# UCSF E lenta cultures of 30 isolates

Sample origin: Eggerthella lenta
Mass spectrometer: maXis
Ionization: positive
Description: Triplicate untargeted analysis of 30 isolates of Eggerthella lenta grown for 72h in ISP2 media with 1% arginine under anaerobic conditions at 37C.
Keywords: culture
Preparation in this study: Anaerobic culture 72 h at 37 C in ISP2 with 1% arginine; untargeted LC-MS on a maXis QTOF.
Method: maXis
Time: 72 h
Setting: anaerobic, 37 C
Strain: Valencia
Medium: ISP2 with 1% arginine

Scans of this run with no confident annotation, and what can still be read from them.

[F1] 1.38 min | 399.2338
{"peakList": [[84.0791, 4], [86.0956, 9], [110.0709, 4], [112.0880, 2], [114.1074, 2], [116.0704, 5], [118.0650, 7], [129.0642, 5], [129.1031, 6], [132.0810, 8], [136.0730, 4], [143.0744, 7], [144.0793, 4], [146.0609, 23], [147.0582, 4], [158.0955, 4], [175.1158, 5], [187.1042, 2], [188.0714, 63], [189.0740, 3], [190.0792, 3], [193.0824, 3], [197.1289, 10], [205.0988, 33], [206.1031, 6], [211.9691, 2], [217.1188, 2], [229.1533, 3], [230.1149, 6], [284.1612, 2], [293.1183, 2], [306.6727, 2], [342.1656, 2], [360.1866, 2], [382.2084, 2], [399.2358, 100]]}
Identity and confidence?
[M+H]+ of C17H30N6O5; a weak lead is Pyroglutamylisoleucylarginine, CCC(C)C(NC(=O)C1CCC(=O)N1)C(=O)NC(CCCN=C(N)N)C(=O)O or something close to it.
Assigned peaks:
86.0956 = C5H12N+
110.0709 = C5H8N3+
116.0704 = C5H10NO2+
118.0650 = C8H8N+
129.1031 = C6H13N2O+
132.0810 = C9H10N+
146.0609 = C9H8NO+
188.0714 = C11H10NO2+
197.1289 = C10H17N2O2+
205.0988 = C11H13N2O2+
230.1149 = C9H16N3O4+
399.2358 = C17H31N6O5+ (precursor)

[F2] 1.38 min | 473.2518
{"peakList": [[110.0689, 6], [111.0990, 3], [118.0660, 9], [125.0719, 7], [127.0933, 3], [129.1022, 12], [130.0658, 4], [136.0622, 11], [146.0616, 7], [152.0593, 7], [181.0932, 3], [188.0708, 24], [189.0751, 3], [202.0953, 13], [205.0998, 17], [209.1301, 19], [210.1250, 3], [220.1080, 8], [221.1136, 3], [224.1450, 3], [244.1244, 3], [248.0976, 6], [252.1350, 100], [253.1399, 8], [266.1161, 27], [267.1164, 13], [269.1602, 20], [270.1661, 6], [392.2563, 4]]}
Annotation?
Ion formula probably C23H33N6O5+.
Assigned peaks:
118.0660 = C8H8N+
125.0719 = C6H9N2O+
129.1022 = C6H13N2O+
136.0622 = C5H6N5+
188.0708 = C11H10NO2+
209.1301 = C11H17N2O2+
220.1080 = C11H14N3O2+
252.1350 = C12H18N3O3+
269.1602 = C12H21N4O3+

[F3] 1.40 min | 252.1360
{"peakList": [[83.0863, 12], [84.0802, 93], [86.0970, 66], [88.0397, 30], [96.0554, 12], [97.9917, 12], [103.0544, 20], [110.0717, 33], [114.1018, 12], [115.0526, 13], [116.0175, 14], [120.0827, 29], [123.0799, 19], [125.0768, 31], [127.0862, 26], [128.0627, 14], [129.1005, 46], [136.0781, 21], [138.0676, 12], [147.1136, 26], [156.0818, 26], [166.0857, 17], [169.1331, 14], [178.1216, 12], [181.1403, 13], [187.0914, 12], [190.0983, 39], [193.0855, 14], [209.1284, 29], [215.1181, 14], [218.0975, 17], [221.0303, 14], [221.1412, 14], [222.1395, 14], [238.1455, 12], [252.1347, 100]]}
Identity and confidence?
By mass alone: 156.0818 C11H10N+, 114.1018 C5H12N3+, 103.0544 C8H7+, 96.0554 C4H6N3+, 88.0397 C3H6NO2+, 86.0970 C5H12N+, 84.0802 C5H10N+, 83.0863 C6H11+. Possible markers: 86.0970 (leucine or isoleucine immonium), 84.0802 (lysine or pipecolate immonium).

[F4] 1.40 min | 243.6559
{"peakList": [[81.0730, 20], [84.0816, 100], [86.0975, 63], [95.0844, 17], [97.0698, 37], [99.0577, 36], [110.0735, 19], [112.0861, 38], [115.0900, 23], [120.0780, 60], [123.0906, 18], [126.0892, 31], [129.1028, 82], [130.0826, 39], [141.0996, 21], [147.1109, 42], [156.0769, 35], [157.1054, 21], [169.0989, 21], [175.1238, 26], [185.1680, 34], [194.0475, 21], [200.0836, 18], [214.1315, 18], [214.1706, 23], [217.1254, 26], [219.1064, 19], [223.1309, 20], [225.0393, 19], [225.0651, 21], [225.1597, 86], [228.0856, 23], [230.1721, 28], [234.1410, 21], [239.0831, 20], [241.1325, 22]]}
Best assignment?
Unassigned.

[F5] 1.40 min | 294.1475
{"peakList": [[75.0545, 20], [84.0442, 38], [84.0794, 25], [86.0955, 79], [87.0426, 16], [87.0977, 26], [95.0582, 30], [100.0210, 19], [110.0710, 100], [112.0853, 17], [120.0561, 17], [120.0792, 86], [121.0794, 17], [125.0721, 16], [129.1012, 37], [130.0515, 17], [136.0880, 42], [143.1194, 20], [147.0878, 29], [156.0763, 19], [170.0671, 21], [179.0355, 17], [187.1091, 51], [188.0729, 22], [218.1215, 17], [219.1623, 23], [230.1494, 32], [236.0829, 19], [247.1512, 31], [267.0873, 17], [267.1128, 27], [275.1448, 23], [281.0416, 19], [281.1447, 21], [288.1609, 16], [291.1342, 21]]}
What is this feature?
By mass alone: 125.0721 C6H9N2O+, 110.0710 C5H8N3+, 84.0442 C4H6NO+, 75.0545 C2H7N2O+. Possible markers: 110.0710 (histidine immonium), 84.0442 (glutamate or glutamine fragment).

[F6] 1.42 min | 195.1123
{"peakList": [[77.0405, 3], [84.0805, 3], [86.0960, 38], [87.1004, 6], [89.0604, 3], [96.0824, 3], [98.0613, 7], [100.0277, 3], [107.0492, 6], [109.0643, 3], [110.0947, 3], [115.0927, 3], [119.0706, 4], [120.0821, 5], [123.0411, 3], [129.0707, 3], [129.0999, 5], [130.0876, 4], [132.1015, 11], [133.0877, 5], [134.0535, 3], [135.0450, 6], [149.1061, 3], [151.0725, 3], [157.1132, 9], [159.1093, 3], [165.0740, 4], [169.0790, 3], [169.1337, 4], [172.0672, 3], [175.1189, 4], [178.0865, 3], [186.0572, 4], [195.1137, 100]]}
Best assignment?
Ion formula C10H15N2O2+; adduct and structure open. This scan alone may not settle the call.

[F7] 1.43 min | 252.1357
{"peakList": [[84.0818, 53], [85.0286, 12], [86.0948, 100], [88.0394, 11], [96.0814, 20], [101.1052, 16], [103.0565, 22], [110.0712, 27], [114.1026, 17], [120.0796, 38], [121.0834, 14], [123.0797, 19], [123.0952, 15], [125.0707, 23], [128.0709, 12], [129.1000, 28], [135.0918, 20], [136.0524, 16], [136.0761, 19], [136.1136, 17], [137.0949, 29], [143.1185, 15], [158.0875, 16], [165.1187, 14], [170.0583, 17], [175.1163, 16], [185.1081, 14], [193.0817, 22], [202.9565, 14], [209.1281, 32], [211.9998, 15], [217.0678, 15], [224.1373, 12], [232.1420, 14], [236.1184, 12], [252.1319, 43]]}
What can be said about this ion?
Ion formula probably C12H18N3O3+. The call may need more than this one scan.

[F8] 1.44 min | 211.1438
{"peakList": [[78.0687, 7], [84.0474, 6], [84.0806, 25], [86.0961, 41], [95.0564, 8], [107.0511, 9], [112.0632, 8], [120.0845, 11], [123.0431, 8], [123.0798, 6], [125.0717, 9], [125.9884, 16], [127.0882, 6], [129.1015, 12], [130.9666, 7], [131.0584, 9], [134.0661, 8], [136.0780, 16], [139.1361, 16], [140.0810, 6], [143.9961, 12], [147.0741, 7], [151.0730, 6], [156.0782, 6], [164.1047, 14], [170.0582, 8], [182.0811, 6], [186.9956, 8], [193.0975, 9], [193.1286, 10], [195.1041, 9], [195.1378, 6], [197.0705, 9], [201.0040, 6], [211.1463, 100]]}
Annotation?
By mass alone: 125.0717 C6H9N2O+, 86.0961 C5H12N+, 84.0806 C5H10N+. Possible markers: 86.0961 (leucine or isoleucine immonium), 84.0806 (lysine or pipecolate immonium).

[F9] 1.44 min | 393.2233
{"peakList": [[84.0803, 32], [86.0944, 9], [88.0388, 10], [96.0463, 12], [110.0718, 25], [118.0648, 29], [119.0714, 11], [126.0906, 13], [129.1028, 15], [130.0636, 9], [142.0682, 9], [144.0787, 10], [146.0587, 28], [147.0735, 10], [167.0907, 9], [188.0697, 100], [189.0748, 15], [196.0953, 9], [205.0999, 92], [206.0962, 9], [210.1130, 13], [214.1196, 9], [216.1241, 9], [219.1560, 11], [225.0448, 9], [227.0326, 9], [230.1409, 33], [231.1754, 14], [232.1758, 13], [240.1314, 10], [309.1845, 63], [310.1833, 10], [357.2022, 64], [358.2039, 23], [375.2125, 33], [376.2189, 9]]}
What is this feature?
Ion formula probably C17H33N2O8+. This scan alone may not settle the call.

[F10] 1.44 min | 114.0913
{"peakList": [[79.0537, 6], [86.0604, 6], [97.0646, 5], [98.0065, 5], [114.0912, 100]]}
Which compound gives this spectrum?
Ion C6H12NO+, likely [M+H]+ of C6H11NO; structure open.
Assigned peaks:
79.0537 = C6H7+ loss of H2O + NH3
86.0604 = C4H8NO+ loss of C2H4
97.0646 = C6H9O+ loss of NH3
114.0912 = C6H12NO+ (precursor)

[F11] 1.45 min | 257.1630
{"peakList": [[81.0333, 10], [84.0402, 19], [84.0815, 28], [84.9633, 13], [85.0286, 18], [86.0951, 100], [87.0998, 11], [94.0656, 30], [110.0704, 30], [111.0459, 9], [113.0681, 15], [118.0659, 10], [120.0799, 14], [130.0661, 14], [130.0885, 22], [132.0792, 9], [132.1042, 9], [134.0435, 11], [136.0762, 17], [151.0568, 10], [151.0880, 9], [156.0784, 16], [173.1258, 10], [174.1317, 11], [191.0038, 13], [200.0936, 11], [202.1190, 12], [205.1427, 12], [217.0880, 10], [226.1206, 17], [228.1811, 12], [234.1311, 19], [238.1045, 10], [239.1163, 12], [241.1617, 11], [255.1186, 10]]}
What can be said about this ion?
Precursor loses CH5N to 226.1206. By mass alone: 136.0762 C8H10NO+, 118.0659 C8H8N+, 94.0656 C6H8N+, 84.0815 C5H10N+. Possible markers: 136.0762 (tyrosine immonium), 84.0815 (lysine or pipecolate immonium).

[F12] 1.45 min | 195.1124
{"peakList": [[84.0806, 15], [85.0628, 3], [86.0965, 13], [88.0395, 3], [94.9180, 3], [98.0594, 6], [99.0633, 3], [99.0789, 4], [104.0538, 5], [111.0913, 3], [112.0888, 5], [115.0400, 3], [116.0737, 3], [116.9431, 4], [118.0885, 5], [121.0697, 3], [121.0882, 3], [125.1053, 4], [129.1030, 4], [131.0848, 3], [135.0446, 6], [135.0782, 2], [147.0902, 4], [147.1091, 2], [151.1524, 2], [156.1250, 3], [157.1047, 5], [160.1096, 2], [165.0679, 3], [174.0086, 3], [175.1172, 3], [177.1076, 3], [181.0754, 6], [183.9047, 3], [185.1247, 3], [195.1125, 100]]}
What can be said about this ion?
Ion formula probably C10H15N2O2+. This scan alone may not settle the call.

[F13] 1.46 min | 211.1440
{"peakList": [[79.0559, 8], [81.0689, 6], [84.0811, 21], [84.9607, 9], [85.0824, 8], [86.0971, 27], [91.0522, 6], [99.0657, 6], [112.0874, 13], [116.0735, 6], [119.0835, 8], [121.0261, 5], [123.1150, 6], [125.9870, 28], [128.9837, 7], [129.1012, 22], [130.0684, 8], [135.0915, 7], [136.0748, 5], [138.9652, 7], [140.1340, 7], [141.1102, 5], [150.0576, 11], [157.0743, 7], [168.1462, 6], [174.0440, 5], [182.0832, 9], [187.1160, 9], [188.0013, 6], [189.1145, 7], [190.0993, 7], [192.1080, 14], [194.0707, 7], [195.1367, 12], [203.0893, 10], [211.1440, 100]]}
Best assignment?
Ion formula probably C11H19N2O2+. This scan alone may not settle the call.

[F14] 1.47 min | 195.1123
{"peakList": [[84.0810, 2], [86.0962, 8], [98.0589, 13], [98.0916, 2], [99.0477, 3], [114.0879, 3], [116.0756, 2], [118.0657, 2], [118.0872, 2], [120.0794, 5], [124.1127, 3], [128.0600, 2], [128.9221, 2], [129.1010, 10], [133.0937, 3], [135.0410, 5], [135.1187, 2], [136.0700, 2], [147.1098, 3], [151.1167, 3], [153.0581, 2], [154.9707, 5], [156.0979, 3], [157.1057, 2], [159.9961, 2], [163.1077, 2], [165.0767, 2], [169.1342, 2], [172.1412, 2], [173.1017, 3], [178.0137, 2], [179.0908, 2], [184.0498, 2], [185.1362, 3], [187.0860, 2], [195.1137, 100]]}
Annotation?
Ion formula C10H15N2O2+; adduct and structure open. This scan alone may not settle the call.

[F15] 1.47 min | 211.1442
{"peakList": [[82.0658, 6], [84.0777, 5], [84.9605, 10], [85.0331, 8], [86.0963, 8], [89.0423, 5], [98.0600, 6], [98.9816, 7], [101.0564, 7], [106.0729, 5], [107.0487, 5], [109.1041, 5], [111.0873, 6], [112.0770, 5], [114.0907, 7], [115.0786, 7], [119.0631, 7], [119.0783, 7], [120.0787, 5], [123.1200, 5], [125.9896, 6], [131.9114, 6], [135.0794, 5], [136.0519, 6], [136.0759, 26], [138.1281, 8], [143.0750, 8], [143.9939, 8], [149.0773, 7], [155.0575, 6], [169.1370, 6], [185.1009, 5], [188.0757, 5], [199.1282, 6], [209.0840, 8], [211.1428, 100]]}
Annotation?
By mass alone: 138.1281 C9H16N+, 86.0963 C5H12N+, 82.0658 C5H8N+. Possible markers: 86.0963 (leucine or isoleucine immonium).

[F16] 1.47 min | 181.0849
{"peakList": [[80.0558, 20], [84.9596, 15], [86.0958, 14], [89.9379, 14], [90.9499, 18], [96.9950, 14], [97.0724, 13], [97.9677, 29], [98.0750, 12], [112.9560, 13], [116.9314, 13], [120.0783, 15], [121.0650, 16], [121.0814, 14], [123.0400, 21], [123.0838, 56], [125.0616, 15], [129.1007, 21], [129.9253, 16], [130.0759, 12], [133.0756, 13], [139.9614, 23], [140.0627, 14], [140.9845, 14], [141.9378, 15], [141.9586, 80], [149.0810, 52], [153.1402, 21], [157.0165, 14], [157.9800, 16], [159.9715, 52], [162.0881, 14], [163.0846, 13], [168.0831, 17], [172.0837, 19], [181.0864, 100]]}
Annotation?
Reads as inorganic or metal-containing ion. This scan alone may not settle the call.
